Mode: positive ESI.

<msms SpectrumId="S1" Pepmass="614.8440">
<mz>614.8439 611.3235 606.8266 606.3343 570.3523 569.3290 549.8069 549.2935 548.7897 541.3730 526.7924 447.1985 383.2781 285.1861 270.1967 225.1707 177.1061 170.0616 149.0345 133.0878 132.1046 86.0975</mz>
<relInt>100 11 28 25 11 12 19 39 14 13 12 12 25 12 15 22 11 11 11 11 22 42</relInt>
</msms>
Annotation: Small ions: 86.0975 C5H12N+. Often a marker: 86.0975 (leucine or isoleucine immonium); isomers are possible. No confident formula. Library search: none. tR 2.4 min.

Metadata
Source: Mus musculus
Acquired on: maXis
Dataset: CalTech murine model autism study
MassIVE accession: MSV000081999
